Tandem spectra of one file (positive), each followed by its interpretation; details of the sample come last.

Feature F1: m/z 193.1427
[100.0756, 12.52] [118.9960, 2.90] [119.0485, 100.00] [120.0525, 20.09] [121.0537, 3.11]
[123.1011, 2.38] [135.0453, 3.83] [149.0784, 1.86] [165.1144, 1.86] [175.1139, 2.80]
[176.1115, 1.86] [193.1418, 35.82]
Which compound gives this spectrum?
[M+H]+ of C12H17NO, probably DEET, CCN(CC)C(=O)c1cccc(C)c1. What was isolated is the M+1 isotope of that ion. RT 1.2 min.

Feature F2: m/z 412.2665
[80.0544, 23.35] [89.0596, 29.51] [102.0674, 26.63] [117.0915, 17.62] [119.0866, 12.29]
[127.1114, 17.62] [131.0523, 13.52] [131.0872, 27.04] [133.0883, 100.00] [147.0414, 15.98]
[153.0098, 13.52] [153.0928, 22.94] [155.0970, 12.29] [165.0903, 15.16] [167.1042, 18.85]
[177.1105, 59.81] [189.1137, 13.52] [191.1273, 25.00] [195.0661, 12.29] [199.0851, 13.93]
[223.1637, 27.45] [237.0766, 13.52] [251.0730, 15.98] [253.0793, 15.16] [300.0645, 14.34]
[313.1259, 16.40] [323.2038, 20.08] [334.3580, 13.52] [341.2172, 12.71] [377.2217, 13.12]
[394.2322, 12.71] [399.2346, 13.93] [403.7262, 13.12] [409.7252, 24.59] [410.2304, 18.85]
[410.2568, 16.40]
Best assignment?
By mass alone: 127.1114 C8H15O+, 89.0596 C4H9O2+. Possible markers: 89.0596 (polyethylene glycol unit). RT 3.6 min.

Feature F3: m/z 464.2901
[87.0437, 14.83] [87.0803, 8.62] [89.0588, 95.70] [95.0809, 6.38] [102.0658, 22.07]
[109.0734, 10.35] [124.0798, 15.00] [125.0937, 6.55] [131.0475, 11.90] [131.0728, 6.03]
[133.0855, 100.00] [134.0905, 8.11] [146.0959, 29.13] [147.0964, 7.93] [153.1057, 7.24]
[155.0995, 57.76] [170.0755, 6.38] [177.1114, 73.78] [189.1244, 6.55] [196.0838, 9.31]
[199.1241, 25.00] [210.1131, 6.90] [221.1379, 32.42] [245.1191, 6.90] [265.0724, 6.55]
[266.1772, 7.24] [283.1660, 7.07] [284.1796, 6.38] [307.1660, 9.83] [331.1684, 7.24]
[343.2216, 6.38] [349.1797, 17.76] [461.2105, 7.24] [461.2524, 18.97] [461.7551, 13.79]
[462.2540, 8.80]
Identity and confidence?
By mass alone: 146.0959 C10H12N+, 133.0855 C6H13O3+, 102.0658 C3H8N3O+, 89.0588 C4H9O2+, 87.0803 C5H11O+, 87.0437 C4H7O2+. Possible markers: 133.0855 (polyethylene glycol unit), 89.0588 (polyethylene glycol unit). RT 3.5 min.

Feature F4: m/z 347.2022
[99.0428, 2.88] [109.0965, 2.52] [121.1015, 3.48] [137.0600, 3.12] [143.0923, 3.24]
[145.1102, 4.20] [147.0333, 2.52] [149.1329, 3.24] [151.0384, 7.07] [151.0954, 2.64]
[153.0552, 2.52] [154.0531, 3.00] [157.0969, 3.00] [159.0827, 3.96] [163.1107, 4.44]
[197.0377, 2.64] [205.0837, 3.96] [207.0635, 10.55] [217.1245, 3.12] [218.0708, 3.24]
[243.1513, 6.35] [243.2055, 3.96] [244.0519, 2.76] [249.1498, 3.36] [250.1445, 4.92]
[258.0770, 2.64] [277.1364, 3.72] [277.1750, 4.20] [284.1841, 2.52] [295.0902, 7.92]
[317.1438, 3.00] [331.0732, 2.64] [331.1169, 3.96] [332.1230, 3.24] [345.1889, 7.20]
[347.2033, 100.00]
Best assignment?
By mass alone: 143.0923 C5H11N4O+. RT 2.7 min.

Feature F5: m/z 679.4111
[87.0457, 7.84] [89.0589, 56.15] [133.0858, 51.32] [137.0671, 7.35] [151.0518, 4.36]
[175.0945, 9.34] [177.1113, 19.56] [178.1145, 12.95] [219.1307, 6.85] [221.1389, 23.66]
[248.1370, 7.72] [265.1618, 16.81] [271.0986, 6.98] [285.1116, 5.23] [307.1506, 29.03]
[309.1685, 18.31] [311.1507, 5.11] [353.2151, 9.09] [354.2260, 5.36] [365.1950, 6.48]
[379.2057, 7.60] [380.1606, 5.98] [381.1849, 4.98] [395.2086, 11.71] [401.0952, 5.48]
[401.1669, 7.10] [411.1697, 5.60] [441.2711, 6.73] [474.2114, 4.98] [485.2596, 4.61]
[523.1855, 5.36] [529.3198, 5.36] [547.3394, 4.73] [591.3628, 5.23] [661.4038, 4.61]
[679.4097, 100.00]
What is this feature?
Best ion formula, uncertain: C30H63O16+. A better scan would help confirm this. RT 3.0 min.

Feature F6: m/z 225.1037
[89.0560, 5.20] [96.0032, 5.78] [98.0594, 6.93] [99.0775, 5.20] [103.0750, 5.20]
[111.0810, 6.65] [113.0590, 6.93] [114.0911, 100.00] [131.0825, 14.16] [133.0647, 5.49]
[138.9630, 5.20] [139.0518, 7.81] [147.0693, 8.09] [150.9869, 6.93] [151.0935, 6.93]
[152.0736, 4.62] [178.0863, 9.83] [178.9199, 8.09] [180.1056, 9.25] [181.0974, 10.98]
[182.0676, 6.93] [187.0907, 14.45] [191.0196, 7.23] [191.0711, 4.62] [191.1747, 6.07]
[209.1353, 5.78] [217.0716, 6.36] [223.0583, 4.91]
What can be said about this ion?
By mass alone: 114.0911 C6H12NO+. RT 0.9 min.

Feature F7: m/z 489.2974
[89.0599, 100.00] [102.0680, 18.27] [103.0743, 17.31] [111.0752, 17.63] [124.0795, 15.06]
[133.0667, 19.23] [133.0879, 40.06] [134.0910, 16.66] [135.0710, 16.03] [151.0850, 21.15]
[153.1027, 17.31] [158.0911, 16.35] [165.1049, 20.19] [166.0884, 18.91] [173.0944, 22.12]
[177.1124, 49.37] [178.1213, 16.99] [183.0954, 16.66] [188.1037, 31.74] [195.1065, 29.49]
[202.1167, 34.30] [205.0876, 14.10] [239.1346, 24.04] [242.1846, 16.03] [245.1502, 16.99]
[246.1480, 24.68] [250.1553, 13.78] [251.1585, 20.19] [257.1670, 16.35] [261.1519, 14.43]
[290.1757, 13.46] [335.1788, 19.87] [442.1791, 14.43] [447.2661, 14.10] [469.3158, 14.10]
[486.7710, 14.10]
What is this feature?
By mass alone: 158.0911 C6H12N3O2+, 89.0599 C4H9O2+. Possible markers: 89.0599 (polyethylene glycol unit). RT 3.7 min.

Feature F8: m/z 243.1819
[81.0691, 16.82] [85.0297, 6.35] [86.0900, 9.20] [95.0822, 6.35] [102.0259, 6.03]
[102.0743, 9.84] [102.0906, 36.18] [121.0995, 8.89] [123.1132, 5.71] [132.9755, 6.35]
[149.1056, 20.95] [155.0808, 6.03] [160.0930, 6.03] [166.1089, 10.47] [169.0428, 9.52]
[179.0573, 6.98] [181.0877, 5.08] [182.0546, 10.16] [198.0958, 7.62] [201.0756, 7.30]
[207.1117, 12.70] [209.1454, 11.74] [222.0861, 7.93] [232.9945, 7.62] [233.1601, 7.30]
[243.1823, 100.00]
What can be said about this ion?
By mass alone: 155.0808 C7H11N2O2+, 81.0691 C6H9+. RT 1.7 min.

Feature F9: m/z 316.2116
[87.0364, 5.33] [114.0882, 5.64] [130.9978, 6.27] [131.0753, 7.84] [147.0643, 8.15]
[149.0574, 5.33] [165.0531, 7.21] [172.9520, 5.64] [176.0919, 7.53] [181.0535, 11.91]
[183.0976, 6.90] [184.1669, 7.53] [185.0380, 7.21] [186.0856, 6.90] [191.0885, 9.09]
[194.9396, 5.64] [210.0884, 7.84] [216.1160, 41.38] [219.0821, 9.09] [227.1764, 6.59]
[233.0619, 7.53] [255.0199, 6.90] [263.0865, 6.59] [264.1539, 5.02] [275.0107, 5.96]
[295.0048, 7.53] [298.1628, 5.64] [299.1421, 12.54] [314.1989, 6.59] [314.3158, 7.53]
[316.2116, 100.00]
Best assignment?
Best ion formula, uncertain: C16H30NO5+. RT 1.5 min.

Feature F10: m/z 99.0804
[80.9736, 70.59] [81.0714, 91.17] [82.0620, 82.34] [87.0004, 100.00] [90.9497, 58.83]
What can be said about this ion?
Likely formula C6H10O ([M+H]+, ion C6H11O+). RT 0.6 min.

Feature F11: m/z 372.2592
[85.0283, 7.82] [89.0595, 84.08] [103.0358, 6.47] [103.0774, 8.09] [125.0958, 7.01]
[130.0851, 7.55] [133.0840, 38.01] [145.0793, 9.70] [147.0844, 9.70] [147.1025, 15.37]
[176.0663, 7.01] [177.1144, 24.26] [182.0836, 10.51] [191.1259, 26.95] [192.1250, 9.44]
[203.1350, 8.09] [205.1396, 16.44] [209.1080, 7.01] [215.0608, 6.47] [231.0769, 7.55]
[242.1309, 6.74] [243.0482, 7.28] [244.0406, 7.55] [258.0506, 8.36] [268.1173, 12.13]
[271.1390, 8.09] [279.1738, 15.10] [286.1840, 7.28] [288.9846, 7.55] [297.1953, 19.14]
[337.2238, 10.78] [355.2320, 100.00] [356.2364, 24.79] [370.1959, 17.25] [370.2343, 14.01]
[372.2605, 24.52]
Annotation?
Composition C16H38NO8+; not identified further. A better scan would help confirm this. RT 2.6 min.

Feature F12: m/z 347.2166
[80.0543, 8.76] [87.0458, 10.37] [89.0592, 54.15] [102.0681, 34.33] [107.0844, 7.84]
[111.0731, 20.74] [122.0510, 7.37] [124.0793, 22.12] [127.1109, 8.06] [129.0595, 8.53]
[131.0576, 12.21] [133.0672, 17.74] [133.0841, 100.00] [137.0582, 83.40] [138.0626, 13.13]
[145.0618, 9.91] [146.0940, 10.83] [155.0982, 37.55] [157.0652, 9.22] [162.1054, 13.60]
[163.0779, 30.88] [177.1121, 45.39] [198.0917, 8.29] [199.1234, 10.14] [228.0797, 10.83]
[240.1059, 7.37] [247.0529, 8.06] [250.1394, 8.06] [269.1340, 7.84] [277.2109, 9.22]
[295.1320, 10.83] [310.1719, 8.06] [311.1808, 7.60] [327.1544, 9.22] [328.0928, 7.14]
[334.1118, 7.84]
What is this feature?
By mass alone: 107.0844 C8H11+, 89.0592 C4H9O2+. Possible markers: 89.0592 (polyethylene glycol unit). RT 3.1 min.

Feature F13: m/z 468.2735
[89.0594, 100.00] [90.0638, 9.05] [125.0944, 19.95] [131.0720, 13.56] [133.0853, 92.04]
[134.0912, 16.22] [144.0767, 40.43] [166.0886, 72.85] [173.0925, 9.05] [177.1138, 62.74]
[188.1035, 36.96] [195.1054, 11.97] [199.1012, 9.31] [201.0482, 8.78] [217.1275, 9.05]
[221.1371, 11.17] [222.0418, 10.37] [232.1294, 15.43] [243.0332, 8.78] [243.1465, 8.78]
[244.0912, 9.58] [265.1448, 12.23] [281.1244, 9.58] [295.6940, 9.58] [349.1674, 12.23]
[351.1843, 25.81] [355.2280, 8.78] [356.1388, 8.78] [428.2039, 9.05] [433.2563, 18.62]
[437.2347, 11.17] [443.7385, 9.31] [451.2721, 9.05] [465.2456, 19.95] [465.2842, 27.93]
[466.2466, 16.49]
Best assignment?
By mass alone: 133.0853 C6H13O3+, 89.0594 C4H9O2+. Possible markers: 133.0853 (polyethylene glycol unit), 89.0594 (polyethylene glycol unit). RT 3.4 min.

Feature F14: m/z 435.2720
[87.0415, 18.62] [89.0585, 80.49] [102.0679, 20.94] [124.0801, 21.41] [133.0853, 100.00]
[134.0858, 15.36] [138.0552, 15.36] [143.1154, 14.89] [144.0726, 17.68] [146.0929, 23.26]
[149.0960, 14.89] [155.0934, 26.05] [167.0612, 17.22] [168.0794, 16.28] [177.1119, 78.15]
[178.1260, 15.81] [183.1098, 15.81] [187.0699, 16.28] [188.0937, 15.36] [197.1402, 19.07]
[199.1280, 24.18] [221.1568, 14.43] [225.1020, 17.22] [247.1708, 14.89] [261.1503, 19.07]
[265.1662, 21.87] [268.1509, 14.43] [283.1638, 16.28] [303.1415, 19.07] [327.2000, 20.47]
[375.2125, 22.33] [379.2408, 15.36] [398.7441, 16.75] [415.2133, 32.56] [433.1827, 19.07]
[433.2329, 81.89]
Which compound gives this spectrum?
By mass alone: 149.0960 C10H13O+, 133.0853 C6H13O3+. Possible markers: 133.0853 (polyethylene glycol unit). RT 3.3 min.

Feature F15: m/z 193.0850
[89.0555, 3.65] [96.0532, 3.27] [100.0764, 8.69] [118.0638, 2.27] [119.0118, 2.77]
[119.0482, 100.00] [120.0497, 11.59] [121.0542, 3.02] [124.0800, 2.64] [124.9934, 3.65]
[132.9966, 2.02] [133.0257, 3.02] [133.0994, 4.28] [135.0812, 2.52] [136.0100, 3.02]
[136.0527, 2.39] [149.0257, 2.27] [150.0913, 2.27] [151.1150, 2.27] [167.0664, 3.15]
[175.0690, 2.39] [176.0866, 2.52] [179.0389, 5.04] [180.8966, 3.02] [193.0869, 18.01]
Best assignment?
Tentative formulas, best first: C11H13O3+, score 0.13. RT 2.0 min.

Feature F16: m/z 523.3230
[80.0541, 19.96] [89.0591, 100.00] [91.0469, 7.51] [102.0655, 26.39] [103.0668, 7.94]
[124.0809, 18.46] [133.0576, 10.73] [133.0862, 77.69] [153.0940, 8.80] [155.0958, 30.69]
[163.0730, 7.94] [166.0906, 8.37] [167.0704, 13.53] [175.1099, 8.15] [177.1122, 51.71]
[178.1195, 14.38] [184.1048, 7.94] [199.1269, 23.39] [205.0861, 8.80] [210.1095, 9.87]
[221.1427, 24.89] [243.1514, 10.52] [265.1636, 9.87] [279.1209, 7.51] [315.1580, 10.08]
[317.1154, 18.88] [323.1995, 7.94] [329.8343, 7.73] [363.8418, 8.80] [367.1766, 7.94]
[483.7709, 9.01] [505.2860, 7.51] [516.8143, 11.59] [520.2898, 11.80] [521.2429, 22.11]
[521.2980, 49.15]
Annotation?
By mass alone: 102.0655 C3H8N3O+, 89.0591 C4H9O2+. Possible markers: 89.0591 (polyethylene glycol unit). RT 3.5 min.
